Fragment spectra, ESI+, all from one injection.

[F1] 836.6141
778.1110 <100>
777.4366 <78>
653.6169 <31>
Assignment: Tentative composition C46H88NNaO8P+. This scan alone may not settle the call. Much of the strong signal is not assigned to this ion. Retention 22.3 min.

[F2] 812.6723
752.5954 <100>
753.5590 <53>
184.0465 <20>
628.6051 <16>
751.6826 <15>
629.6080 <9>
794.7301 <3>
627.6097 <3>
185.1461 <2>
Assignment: A weak lead: SM 42:3;O2, C47H91N2O6P, [M+H]+. What was isolated is the M+1 isotope of that ion. Retention 22.4 min.

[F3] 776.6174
184.0372 <100> (C4H11NO5P+)
733.5618 <26>
651.6343 <12>
652.6458 <5>
635.6653 <3>
732.5334 <2>
Assignment: Probably PC 35:0, C43H86NO8P, as [M+H]+. Retention 22.4 min.

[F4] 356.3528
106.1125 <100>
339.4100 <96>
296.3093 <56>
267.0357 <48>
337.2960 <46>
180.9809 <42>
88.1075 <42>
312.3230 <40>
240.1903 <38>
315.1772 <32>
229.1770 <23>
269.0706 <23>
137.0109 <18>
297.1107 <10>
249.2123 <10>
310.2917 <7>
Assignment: Composition C22H46NO2+; not identified further. Much of the strong signal is not assigned to this ion. Retention 22.4 min.

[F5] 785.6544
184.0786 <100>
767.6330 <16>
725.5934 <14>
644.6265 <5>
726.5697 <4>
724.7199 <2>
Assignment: Composition C45H90N2O6P+; not identified further. Much of the strong signal is not assigned to this ion. Retention 22.4 min.

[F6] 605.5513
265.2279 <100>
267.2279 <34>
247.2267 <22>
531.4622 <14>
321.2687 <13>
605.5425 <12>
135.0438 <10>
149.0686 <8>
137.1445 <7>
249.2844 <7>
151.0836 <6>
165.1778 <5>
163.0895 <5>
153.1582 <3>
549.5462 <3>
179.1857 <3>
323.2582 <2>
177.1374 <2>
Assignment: Composition C39H73O4+; not identified further. This scan alone may not settle the call. Much of the strong signal is not assigned to this ion. Retention 22.5 min.

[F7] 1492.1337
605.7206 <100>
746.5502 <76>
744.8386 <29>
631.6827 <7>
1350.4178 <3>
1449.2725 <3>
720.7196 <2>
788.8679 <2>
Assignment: Tentative composition C82H161N2O16P2+. This ion alone may not settle the call. Much of the strong signal is not assigned to this ion. Retention 22.5 min.

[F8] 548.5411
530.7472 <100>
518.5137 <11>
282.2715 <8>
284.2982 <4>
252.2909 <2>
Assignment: Composition C36H70NO2+; not identified further. This scan alone may not settle the call. Much of the strong signal is not assigned to this ion. Retention 22.5 min.

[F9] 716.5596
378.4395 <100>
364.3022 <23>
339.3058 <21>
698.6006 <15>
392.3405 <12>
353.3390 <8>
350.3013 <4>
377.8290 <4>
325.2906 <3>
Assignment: Composition C40H79NO7P+; not identified further. This scan alone may not settle the call. Much of the strong signal is not assigned to this ion. Retention 22.6 min.

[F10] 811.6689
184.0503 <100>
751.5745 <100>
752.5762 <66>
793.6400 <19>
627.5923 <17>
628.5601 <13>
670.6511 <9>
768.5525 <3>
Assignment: Tentative composition C47H92N2O6P+. This scan alone may not settle the call. Retention 22.6 min.

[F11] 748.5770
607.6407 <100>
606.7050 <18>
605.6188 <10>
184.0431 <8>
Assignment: Tentative composition C41H81NO8P+. What was isolated is the M+2 isotope of that ion. Retention 22.6 min.

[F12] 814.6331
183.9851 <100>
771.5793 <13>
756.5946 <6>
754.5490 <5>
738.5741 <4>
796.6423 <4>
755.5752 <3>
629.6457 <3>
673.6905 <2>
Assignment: Tentative composition C46H89NO8P+. Much of the strong signal is not assigned to this ion. Retention 22.7 min.

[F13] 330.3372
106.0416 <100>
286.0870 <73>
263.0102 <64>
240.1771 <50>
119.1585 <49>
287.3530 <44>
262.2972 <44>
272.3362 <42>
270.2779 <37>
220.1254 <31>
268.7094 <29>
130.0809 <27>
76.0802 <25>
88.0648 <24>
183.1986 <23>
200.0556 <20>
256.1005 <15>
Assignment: Composition C20H44NO2+; not identified further. Much of the strong signal is not assigned to this ion. Retention 22.7 min.

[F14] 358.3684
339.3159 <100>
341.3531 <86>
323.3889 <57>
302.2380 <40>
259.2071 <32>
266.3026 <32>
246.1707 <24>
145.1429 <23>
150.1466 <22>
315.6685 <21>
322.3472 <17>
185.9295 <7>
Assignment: Tentative composition C22H48NO2+. Retention 22.7 min.

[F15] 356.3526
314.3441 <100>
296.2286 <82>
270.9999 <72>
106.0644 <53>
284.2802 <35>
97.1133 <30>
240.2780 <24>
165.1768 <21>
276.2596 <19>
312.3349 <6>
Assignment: Tentative composition C22H46NO2+. Much of the strong signal is not assigned to this ion. Retention 22.7 min.

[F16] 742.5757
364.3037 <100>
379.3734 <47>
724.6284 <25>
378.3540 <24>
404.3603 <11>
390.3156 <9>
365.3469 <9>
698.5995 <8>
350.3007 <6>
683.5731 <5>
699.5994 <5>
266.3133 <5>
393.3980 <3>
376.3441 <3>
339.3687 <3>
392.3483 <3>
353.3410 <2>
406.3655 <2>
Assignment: Tentative composition C42H81NO7P+. This scan alone may not settle the call. Retention 22.8 min.

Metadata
Organism or sample type: Homo sapiens
Instrument: LTQ Orbitrap Velos
Sample metadata: material: cells; strain: HEK293T; treatment: viral protein NSP2 plasmid; time: 48 h
Title: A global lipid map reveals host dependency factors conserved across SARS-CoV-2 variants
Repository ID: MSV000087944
